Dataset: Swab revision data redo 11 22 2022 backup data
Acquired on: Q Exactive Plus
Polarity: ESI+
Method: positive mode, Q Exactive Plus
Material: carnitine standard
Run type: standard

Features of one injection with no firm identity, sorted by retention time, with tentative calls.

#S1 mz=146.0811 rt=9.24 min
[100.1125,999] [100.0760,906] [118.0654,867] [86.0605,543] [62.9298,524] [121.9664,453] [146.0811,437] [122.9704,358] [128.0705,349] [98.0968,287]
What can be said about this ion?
C6H12NO3+; most likely C6H11NO3 as [M+H]+. No structure assigned.

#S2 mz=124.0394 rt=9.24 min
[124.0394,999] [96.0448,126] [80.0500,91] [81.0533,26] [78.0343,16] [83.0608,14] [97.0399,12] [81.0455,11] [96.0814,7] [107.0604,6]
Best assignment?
[M+H]+ of C6H5NO2, probably nicotinic acid, O=C(O)c1cccnc1. Class: Pyridines and derivatives.
Possible structures for C6H5NO2 [M+H]+ (probability): nicotinic acid, O=C(O)c1cccnc1: 87%; something else: 13%
Annotated peaks: 78.0343: C5H4N+ (loss of CH2O2); 80.0500: C5H6N+ (loss of CO2); 96.0448: C5H6NO+ (loss of CO); 124.0394: precursor

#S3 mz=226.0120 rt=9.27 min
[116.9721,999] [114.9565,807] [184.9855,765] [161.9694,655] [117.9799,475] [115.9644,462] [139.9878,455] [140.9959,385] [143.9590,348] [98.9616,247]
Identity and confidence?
Likely inorganic or metal-containing ion.

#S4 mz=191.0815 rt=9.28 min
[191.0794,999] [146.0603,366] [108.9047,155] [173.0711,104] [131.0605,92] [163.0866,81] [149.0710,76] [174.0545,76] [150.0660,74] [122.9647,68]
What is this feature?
Losses from the precursor: H2O to 173.0711, CO to 163.0866, CH3NO to 146.0603, C2H4O2 to 131.0605. Small ions: 131.0605 C8H7N2+.

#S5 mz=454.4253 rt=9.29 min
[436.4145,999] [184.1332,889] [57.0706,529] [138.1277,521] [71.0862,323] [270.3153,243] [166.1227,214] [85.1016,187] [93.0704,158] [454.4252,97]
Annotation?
Likely 10-(octadecylamino)-10-oxodecanoic acid, CCCCCCCCCCCCCCCCCCNC(=O)CCCCCCCCC(=O)O or a close isomer (C28H55NO3, [M+H]+). Class: Fatty Acyls.
Possible structures for C28H55NO3 [M+H]+ (probability): 10-(octadecylamino)-10-oxodecanoic acid, CCCCCCCCCCCCCCCCCCNC(=O)CCCCCCCCC(=O)O: 74%; something else: 26%
Annotated peaks: 57.0706: C4H9+; 71.0862: C5H11+; 85.1016: C6H13+; 93.0704: C7H9+; 138.1277: C9H16N+; 166.1227: C10H16NO+; 184.1332: C10H18NO2+; 270.3153: C18H40N+ (loss of C10H16O3); 436.4145: C28H54NO2+ (loss of H2O); 454.4252: precursor

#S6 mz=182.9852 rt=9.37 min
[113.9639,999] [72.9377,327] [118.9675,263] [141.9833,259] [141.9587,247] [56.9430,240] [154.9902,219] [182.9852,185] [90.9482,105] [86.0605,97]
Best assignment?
Likely inorganic or metal-containing ion.

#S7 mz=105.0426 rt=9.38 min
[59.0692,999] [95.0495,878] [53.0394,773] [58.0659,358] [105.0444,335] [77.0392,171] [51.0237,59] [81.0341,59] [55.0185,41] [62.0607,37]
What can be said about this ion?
Small ions: 53.0394 C4H5+, 51.0237 C4H3+.

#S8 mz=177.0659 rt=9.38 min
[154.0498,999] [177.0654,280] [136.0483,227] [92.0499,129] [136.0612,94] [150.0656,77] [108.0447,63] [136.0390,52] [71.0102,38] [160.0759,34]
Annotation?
Ion formula probably C9H9N2O2+. The call may need more than this one scan. Much of the strong signal is not assigned to this ion.

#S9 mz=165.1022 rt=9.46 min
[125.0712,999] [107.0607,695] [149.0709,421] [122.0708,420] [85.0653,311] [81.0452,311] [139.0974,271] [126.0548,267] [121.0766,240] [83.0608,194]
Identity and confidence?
Ion formula probably C9H13N2O+.
Annotated peaks: 81.0452: C4H5N2+ (loss of C5H8O); 83.0608: C4H7N2+ (loss of C5H6O); 85.0653: C5H9O+ (loss of C4H4N2); 107.0607: C6H7N2+ (loss of C3H6O); 121.0766: C7H9N2+ (loss of C2H4O); 125.0712: C6H9N2O+ (loss of C3H4); 149.0709: C8H9N2O+ (loss of CH4)

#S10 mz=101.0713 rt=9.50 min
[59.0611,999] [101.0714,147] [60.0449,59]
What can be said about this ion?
C4H9N2O+; most likely C4H8N2O as [M+H]+. No structure assigned.
Possible structures for C4H8N2O [M+H]+ (probability): N-(1-aminoethylidene)acetamide, CC(=O)N=C(C)N: 10%; N-(methyliminomethyl)acetamide, CN=CNC(C)=O: 5%; something else: 85%
Annotated peaks: 59.0611: C2H7N2+ (loss of C2H2O); 60.0449: C2H6NO+ (loss of C2H3N); 101.0714: precursor

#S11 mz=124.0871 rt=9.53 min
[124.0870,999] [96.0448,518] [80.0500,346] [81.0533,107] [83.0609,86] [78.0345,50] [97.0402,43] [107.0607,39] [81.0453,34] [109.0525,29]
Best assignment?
C6H10N3+; most likely C6H9N3 as [M+H]+. No structure assigned.

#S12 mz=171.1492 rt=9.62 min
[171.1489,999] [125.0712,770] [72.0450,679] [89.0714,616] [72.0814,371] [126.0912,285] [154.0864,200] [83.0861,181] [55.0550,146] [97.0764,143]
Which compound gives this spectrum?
C9H19N2O+; most likely C9H18N2O as [M+H]+. No structure assigned.
Annotated peaks: 55.0550: C4H7+ (loss of C5H12N2O); 72.0450: C3H6NO+ (loss of C6H13N); 72.0814: C4H10N+ (loss of C5H9NO); 83.0861: C6H11+ (loss of C3H8N2O); 89.0714: C3H9N2O+ (loss of C6H10); 97.0764: C5H9N2+ (loss of C4H10O); 126.0912: C7H12NO+ (loss of C2H7N); 171.1489: precursor

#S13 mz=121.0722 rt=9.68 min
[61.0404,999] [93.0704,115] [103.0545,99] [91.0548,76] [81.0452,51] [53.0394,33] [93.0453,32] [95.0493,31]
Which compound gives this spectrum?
Ion formula probably C2H9N4O2+.

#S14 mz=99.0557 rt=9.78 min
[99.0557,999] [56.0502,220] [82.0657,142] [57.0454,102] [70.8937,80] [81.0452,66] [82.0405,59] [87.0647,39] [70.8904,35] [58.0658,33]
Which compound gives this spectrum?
Ion formula probably C4H7N2O+.

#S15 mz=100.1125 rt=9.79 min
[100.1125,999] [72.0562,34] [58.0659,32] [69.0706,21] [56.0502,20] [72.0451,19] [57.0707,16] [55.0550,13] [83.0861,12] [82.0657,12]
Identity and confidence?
Ion formula probably C6H14N+.
Annotated peaks: 55.0550: C4H7+ (loss of C2H7N); 56.0502: C3H6N+ (loss of C3H8); 57.0707: C4H9+ (loss of C2H5N); 58.0659: C3H8N+ (loss of C3H6); 69.0706: C5H9+ (loss of CH5N); 83.0861: C6H11+ (loss of NH3); 100.1125: precursor

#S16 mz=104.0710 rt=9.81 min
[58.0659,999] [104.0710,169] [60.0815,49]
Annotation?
C4H10NO2+; most likely C4H9NO2 as [M+H]+. No structure assigned.
Possible structures for C4H9NO2 [M+H]+ (probability): Dimethylglycine, CN(C)CC(=O)O: 30%; N-Ethylglycine, CCNCC(=O)O: 7%; 3-amino-1-hydroxybutan-2-one, CC(N)C(=O)CO: 4%; 2-aminobutyric acid, CCC(N)C(=O)O: 3%; something else: 56%
Annotated peaks: 58.0659: C3H8N+ (loss of CH2O2); 60.0815: C3H10N+ (loss of CO2); 104.0710: precursor

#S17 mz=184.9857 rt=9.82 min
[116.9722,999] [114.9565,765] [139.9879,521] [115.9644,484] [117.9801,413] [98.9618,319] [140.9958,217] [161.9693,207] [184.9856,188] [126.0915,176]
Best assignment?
Likely inorganic or metal-containing ion.

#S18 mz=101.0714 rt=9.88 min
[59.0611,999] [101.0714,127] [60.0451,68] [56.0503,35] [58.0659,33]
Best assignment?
C4H9N2O+; most likely C4H8N2O as [M+H]+. No structure assigned.
Annotated peaks: 59.0611: C2H7N2+ (loss of C2H2O); 60.0451: C2H6NO+ (loss of C2H3N); 101.0714: precursor

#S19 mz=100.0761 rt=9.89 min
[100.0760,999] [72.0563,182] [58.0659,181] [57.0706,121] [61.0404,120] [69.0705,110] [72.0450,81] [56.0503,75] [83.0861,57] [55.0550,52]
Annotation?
C5H10NO+; most likely C5H9NO as [M+H]+. No structure assigned.
Annotated peaks: 55.0550: C4H7+ (loss of CH3NO); 56.0503: C3H6N+ (loss of C2H4O); 57.0706: C4H9+ (loss of HNCO); 58.0659: C3H8N+ (loss of C2H2O); 72.0450: C3H6NO+ (loss of C2H4); 100.0760: precursor

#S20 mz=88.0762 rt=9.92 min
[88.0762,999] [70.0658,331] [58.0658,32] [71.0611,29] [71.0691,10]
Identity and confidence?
C4H10NO+; most likely C4H9NO as [M+H]+. No structure assigned.
Possible structures for C4H9NO [M+H]+ (probability): 2-methylazetidin-2-ol, CC1(O)CCN1: 7%; 3-aminobut-3-en-2-ol, C=C(N)C(C)O: 5%; 1-imino-2-methylpropan-2-ol, CC(C)(O)C=N: 3%; something else: 85%
Annotated peaks: 58.0658: C3H8N+ (loss of CH2O); 70.0658: C4H8N+ (loss of H2O); 88.0762: precursor

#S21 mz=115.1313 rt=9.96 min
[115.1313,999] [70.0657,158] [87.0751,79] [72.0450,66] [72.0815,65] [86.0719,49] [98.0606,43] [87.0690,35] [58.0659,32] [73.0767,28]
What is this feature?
No annotation.

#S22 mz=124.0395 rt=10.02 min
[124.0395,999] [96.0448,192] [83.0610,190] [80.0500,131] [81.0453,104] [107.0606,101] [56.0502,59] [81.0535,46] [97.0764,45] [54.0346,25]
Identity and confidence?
[M+H]+ of C6H5NO2, probably nicotinic acid, O=C(O)c1cccnc1.

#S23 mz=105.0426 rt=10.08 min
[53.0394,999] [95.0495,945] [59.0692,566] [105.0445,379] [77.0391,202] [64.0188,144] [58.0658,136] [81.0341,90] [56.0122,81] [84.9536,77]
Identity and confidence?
Small ions: 53.0394 C4H5+.

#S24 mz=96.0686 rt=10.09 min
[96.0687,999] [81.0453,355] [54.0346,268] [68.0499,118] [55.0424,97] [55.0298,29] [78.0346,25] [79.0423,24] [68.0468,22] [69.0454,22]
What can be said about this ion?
Small ions: 81.0453 C4H5N2+, 69.0454 C3H5N2+, 68.0499 C4H6N+, 55.0298 C2H3N2+, 54.0346 C3H4N+.

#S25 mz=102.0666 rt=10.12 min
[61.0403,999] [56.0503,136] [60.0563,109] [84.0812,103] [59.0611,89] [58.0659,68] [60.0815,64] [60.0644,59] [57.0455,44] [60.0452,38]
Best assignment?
Ion formula probably C3H8N3O+.
Annotated peaks: 57.0455: C2H5N2+ (loss of CH3NO); 59.0611: C2H7N2+ (loss of HNCO)

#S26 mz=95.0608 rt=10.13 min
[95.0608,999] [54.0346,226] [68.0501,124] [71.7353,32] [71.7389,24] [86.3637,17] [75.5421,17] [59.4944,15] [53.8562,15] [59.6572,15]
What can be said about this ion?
Ion formula C5H7N2+; adduct and structure open.
Annotated peaks: 54.0346: C3H4N+ (loss of C2H3N); 68.0501: C4H6N+ (loss of HCN); 95.0608: precursor

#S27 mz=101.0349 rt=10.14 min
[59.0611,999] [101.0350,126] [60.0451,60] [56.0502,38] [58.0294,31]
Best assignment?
No confident match or formula.

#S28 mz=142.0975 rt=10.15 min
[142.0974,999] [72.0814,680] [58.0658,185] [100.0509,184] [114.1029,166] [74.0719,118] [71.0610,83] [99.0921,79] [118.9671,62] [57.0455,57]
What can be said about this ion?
C6H12N3O+; most likely C6H11N3O as [M+H]+. No structure assigned.
Annotated peaks: 57.0455: C2H5N2+ (loss of C4H7NO); 58.0658: C3H8N+ (loss of C3H4N2O); 71.0610: C3H7N2+ (loss of C3H5NO); 72.0814: C4H10N+ (loss of C2H2N2O); 99.0921: C5H11N2+ (loss of HNCO); 100.0509: C3H6N3O+ (loss of C3H6); 114.1029: C5H12N3+ (loss of CO); 142.0974: precursor

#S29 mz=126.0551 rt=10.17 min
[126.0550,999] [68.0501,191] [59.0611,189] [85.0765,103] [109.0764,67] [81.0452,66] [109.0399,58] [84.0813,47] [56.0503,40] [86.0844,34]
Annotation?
C6H8NO2+; most likely C6H7NO2 as [M+H]+. No structure assigned.

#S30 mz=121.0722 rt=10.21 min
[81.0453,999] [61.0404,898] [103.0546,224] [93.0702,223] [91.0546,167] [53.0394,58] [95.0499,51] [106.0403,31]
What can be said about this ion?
The ion at 61.0404 would be the monomer if this is a proton-bound dimer.
